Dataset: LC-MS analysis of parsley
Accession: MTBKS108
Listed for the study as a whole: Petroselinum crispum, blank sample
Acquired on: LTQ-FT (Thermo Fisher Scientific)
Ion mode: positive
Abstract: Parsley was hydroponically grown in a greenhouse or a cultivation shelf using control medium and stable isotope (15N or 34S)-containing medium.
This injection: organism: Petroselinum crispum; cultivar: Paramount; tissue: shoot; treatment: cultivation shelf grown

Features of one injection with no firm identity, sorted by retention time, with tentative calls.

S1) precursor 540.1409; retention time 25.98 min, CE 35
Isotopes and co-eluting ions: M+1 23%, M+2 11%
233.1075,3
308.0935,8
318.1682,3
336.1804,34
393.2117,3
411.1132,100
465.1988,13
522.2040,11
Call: Candidate ion formulas, none certain: C24H27N3NaO8S+ (score 0.38, explains 71%).

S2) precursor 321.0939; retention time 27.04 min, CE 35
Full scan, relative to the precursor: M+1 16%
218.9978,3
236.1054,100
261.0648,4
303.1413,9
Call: Candidate ion formulas, none certain: C14H18NaO7+ (score 0.17, explains 49%).

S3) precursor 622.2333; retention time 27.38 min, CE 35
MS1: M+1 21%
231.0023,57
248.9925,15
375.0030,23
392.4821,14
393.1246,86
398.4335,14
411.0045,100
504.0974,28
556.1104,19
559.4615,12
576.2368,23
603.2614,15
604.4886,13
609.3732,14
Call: Not annotated.

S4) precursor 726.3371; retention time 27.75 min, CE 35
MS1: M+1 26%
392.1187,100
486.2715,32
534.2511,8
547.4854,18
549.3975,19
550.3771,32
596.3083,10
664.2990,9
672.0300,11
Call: Candidate ion formulas, none certain: C32H58NO13P2+ (score 0.29, explains 82%).

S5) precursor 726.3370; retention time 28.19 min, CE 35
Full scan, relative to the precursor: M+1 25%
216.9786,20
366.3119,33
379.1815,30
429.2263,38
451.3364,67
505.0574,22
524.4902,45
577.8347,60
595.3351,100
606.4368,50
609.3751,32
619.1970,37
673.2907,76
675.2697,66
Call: Candidate ion formulas, none certain: C42H49FN3O5S+ (score 0.14, explains 59%).

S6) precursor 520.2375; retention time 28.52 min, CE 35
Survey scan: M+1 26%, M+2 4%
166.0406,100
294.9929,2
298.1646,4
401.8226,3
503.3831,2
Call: Candidate ion formulas, none certain: C23H38NO12+ (score 0.58, explains 71%). The first would be C23H34O12 as [M+NH4]+.

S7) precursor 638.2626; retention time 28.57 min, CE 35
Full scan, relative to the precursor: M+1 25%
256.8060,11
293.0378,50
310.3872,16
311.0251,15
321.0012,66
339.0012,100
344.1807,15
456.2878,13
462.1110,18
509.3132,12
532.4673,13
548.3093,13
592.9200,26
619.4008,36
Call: Unassigned.

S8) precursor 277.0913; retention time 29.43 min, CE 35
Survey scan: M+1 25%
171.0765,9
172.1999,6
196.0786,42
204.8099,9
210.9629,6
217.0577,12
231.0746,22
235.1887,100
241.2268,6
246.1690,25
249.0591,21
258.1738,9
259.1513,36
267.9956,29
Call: Precursor loses C2H4 to 249.0591.
